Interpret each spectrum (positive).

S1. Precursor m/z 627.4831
(177.0850, 13) (179.1423, 10) [C12H19O+] (185.0816, 9) [C9H13O4+] (193.0500, 42) [C10H9O4+] (193.1213, 19) [C12H17O2+] (195.0645, 44) [C10H11O4+] (209.0774, 11) (213.0756, 100) [C10H13O5+] (214.0750, 18) (221.1541, 13) [C14H21O2+] (280.1504, 9) (313.2785, 12) (377.3237, 15) (541.7593, 8)
-> Ion formula probably C36H67O8+. Another ion of the same compound would help confirm this. (p = 0.59). Retention 10.3 min.

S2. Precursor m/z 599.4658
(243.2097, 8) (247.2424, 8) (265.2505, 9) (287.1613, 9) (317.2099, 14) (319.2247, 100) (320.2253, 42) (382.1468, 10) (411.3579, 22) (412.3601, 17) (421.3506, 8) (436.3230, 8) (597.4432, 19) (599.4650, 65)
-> Ion formula probably C38H63O5+. A better scan would help confirm this. Retention 10.1 min.

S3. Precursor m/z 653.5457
(190.1231, 10) [C12H16NO+] (192.1386, 13) [C12H18NO+] (193.1443, 3) (218.1197, 7) (236.1260, 9) (262.1082, 7) [C14H16NO4+] (264.1223, 100) [C14H18NO4+] (265.1270, 15) (280.1199, 3) (282.1339, 14) [C14H20NO5+] (283.1403, 4) (339.2912, 3) (546.3726, 4) (601.5166, 4) [C34H69N2O6+ (C4H4 lost)]
-> Ion formula probably C38H73N2O6+. Another ion of the same compound would help confirm this. (p = 0.72). Retention 10.5 min.

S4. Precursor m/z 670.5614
(195.1773, 4) (261.2153, 4) (263.2379, 5) [C18H31O+] (265.2502, 7) (337.2730, 41) [C21H37O3+] (338.2780, 6) (339.2885, 100) [C21H39O3+] (340.2928, 15) (493.3862, 14) (494.4066, 4) (601.5176, 53) (602.5261, 24) (603.5217, 13) (619.5219, 4)
-> C39H76NO7+; most likely C39H72O7 as [M+NH4]+. No structure assigned. (p = 0.88). Retention 10.4 min.

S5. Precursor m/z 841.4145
(205.1241, 11) (249.1033, 11) (309.0931, 9) (366.1646, 11) (416.1760, 17) [C30H24O2+•] (514.2873, 9) (563.2253, 100) [C32H35O9+] (564.2289, 13) (565.2425, 9) [C32H37O9+] (567.4290, 12) (619.2957, 43) (620.2904, 23) (675.3467, 26) [C47H47O4+ (C2H14O8 lost)] (676.3671, 15)
-> Tentatively CC(C)(C)c1cc(CCC(=O)OCC(COC(=O)CCc2ccc(O)cc2)(COC(=O)CCc2ccc(O)cc2)COC(=O)CCc2ccc(O)cc2)cc(C(C)(C)C)c1O (C49H60O12, [M+H]+). A better scan would help confirm this. (p = 0.59). Retention 10.7 min.
Chance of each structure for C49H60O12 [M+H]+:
CC(C)(C)c1cc(CCC(=O)OCC(COC(=O)CCc2ccc(O)cc2)(COC(=O)CCc2ccc(O)cc2)COC(=O)CCc2ccc(O)cc2)cc(C(C)(C)C)c1O (0.59)
none of these (0.41)

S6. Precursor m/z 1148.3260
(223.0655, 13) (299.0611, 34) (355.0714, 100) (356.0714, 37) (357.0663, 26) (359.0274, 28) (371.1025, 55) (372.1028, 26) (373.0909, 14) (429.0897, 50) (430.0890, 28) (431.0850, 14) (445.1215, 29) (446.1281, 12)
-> Likely siloxane background ion. (p = 0.95). Retention 10.9 min.

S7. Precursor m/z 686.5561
(169.0486, 8) [C8H9O4+] (195.0646, 29) [C10H11O4+] (197.0804, 22) [C10H13O4+] (213.0741, 9) (221.0436, 22) [C11H9O5+] (223.0593, 23) [C11H11O5+] (239.0535, 23) (241.0712, 100) [C11H13O6+] (242.0739, 7) (297.1339, 12) [C15H21O6+] (307.2669, 5) (313.1279, 5) [C15H21O7+] (315.1486, 6) (577.3755, 11)
-> Ion formula probably C39H76NO8+. A better scan would help confirm this. (p = 0.80). Retention 11.0 min.

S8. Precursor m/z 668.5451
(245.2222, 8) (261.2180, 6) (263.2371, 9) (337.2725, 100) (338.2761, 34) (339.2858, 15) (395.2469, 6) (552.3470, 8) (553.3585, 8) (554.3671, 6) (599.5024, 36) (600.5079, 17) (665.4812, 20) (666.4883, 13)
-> Ion formula probably C39H74NO7+. Retention 10.1 min.

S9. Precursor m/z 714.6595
(247.2435, 15) (264.2679, 33) [C18H34N+] (278.2884, 15) (282.2796, 100) [C18H36NO+] (296.2950, 30) [C19H38NO+] (300.2870, 37) (301.2979, 13) (314.3059, 20) [C19H40NO2+] (438.3998, 14) (660.6260, 31) [C43H82NO3+ (3 H2O lost)] (678.6357, 27) [C43H84NO4+ (2 H2O lost)] (679.6390, 15) (696.6528, 43) [C43H86NO5+ (H2O lost)] (697.6537, 34)
-> Tentatively the lipid Cer 43:0;O5 (C43H87NO6, [M+H]+). A better scan would help confirm this. (p = 0.55). Retention 10.9 min.

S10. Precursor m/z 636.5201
(190.0851, 10) [C11H12NO2+] (192.1407, 31) (216.1028, 17) (218.1153, 9) (220.0977, 37) (236.1281, 30) [C13H18NO3+] (262.1072, 100) [C14H16NO4+] (263.1037, 12) (264.1220, 86) [C14H18NO4+] (280.1209, 9) (339.2851, 21) (340.2927, 9) (383.2426, 12) [C21H35O6+] (575.4313, 12)
-> Ion formula probably C38H70NO6+. (p = 0.59). Retention 10.5 min.

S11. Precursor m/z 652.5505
(233.2322, 11) (243.1763, 11) (243.2071, 16) (251.2417, 18) (261.2205, 15) [C18H29O+] (279.1588, 11) [C16H23O4+] (279.2323, 45) [C18H31O2+] (319.2193, 16) (339.2878, 100) [C21H39O3+] (340.2913, 15) (341.3011, 15) (353.2686, 66) [C21H37O4+] (617.5112, 71) [C39H69O5+ (H2O + NH3 lost)] (618.5182, 37) [C39H70O5+•]
-> C39H74NO6+; most likely C39H70O6 as [M+NH4]+. No structure assigned. Class: Glycerolipids. (p = 0.90). Retention 10.7 min.

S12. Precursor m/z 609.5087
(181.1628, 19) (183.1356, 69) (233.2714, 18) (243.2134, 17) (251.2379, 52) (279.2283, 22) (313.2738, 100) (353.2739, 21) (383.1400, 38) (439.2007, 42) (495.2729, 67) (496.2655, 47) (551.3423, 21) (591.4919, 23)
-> Ion formula probably C37H69O6+. Retention 10.6 min.

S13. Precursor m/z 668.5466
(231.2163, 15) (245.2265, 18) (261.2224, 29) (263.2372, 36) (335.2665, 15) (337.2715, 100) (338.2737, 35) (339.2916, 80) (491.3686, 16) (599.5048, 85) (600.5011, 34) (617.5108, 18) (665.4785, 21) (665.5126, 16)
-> Ion formula probably C39H74NO7+. Retention 10.1 min.

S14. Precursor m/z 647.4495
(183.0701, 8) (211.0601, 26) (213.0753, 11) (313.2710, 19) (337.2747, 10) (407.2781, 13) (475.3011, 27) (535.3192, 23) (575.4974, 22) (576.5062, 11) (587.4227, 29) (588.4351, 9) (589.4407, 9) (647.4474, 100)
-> Ion formula probably C36H64NaO8+. A better scan would help confirm this. Retention 10.4 min.

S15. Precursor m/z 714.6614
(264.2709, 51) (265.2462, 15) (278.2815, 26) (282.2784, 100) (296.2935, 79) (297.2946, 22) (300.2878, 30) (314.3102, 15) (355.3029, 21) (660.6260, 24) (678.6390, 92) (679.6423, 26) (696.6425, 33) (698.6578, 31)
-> Ion formula probably C43H88NO6+. A better scan would help confirm this. Retention 10.9 min.

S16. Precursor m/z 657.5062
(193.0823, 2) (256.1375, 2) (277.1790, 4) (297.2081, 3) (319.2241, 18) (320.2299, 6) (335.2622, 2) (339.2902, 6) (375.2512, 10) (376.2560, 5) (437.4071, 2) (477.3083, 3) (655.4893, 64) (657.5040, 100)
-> Ion formula probably C39H70NaO6+. Retention 10.3 min.

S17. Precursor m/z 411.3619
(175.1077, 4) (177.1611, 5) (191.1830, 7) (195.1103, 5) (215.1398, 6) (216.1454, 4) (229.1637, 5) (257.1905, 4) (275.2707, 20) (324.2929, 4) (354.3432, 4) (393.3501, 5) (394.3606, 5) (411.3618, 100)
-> Ion formula probably C29H47O+. Retention 10.6 min.

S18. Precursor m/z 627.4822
(177.0880, 15) (193.0528, 6) (193.1176, 7) (207.0647, 16) [C11H11O4+] (213.0755, 100) [C10H13O5+] (214.0835, 9) (215.0766, 7) [C6H15O8+] (229.0797, 6) (270.1286, 7) (313.2721, 9) [C19H37O3+] (335.2587, 11) [C21H35O3+] (337.2374, 9) [C20H33O4+] (337.2765, 5) (607.4908, 5)
-> Ion formula probably C36H67O8+. Another ion of the same compound would help confirm this. (p = 0.54). Retention 10.3 min.

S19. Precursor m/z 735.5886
(279.1352, 17) (391.2588, 100) [C22H35N2O4+] (392.2629, 24) (393.2646, 10) (409.2709, 22) [C22H37N2O5+] (410.2738, 11) (493.3999, 9) [C29H53N2O4+] (497.2890, 8) (521.3969, 40) [C30H53N2O5+] (522.4037, 25) [C30H54N2O5+•] (539.4094, 14) (623.4576, 12) (651.5250, 16) (735.5855, 36) [C43H79N2O7+ precursor]
-> Ion formula probably C43H79N2O7+. (p = 0.59). Retention 11.0 min.

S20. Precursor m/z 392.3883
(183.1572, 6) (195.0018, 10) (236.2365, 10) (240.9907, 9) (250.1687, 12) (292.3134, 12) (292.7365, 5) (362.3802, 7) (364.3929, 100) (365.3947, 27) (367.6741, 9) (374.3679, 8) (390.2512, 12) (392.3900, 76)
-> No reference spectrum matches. Candidate ion formulas, none certain: C26H50NO+ (33% of fragment height). Mass differences fit CO to 364.3929. Retention 11.1 min.

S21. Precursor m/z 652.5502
(243.2098, 29) [C18H27+] (251.2421, 25) (261.2195, 76) (279.2305, 27) [C18H31O2+] (319.2270, 15) [C20H31O3+] (335.2577, 63) [C21H35O3+] (337.2726, 61) [C21H37O3+] (339.2886, 100) [C21H39O3+] (340.2946, 18) (353.2660, 16) (599.5040, 23) [C39H67O4+ (2 H2O + NH3 lost)] (615.5013, 25) (616.5068, 18) [C39H68O5+•] (649.4678, 26)
-> Ion formula probably C39H74NO6+. Retention 10.3 min.

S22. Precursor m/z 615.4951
(209.0760, 3) (229.0329, 4) (235.1695, 3) [C15H23O2+] (279.1635, 3) (281.1710, 9) [C14H26NaO4+] (321.2373, 3) (331.2220, 10) (333.2384, 53) [C19H34NaO3+] (334.2467, 18) (357.0575, 3) (505.3541, 4) (581.4434, 8) (613.4865, 9) (615.4960, 100) [C37H68NaO5+ precursor]
-> Ion formula probably C37H68NaO5+. (p = 0.58). Retention 11.3 min.

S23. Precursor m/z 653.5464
(190.1220, 13) [C12H16NO+] (191.1233, 3) (192.1382, 28) [C12H18NO+] (193.1390, 2) (218.1193, 6) (236.1275, 17) [C13H18NO3+] (246.1115, 3) (262.1058, 3) (264.1233, 100) [C14H18NO4+] (265.1253, 16) (282.1345, 24) [C14H20NO5+] (283.1382, 3) (339.2878, 6) [C21H39O3+] (601.5193, 4)
-> Ion formula probably C38H73N2O6+. Another ion of the same compound would help confirm this. (p = 0.65). Retention 10.5 min.

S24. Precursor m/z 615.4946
(181.0803, 7) (233.1515, 8) [C13H22NaO2+] (241.0970, 8) (279.1673, 7) (301.0612, 7) (309.2433, 7) [C19H33O3+] (321.2448, 16) (331.2237, 10) [C19H32NaO3+] (333.2433, 40) [C21H33O3+] (334.2478, 22) (557.4156, 6) [C33H58NaO5+ (C4H10 lost)] (567.3149, 11) (613.4825, 9) (615.4963, 100) [C37H68NaO5+ precursor]
-> Ion formula probably C37H68NaO5+. (p = 0.54). Retention 11.2 min.

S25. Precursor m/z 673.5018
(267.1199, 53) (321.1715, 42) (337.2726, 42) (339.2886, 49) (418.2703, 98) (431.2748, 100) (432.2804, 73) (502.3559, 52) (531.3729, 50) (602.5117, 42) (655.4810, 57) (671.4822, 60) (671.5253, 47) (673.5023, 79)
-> Ion formula probably C39H70NaO7+. Another ion of the same compound would help confirm this. Retention 10.1 min.

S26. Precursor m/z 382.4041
(195.0660, 1) (200.1979, 1) (215.0002, 1) (239.0734, 1) (250.1916, 1) (270.2778, 1) (312.0266, 1) (312.3257, 18) [C20H42NO+ (C5H10 lost)] (312.7617, 1) (313.3257, 3) (360.1617, 1) (365.2085, 1) (380.3803, 1) (382.4048, 100) [C25H52NO+ precursor]
-> C25H52NO+; most likely C25H51NO as [M+H]+. No structure assigned. (p = 0.74). Retention 10.1 min.
Chance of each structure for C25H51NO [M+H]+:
amylamine-C20:0, CCCCCCCCCCCCCCCCCCCC(=O)NCCCCC (0.17)
N-tridecyldodecanamide, CCCCCCCCCCCCCNC(=O)CCCCCCCCCCC (0.04)
none of these (0.79)

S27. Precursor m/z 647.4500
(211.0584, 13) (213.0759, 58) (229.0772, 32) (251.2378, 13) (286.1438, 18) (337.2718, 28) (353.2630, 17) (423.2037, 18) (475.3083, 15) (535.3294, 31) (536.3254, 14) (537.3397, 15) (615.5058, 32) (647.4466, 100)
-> Ion formula probably C36H64NaO8+. A better scan would help confirm this. Retention 10.3 min.

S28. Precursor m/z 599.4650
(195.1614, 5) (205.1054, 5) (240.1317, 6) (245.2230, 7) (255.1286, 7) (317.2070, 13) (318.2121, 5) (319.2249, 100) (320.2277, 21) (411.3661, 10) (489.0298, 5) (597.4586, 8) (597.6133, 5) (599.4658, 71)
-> Ion formula probably C38H63O5+. A better scan would help confirm this. Retention 10.1 min.

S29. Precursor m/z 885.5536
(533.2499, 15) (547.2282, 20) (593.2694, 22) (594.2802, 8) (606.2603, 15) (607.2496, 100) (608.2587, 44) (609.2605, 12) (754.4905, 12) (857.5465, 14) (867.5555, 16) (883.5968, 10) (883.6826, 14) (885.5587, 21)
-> C55H73N4O6+; most likely C55H72N4O6 as [M+H]+. No structure assigned. Retention 10.9 min.

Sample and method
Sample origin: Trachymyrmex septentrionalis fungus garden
Mass spectrometer: maXis
Study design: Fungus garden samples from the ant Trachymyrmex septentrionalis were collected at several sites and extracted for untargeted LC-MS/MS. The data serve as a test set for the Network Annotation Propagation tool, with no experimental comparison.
Run details: extract: dichloromethane/methanol; method: C18 reversed phase, ESI, maXis Q-TOF; material: fungus garden
Data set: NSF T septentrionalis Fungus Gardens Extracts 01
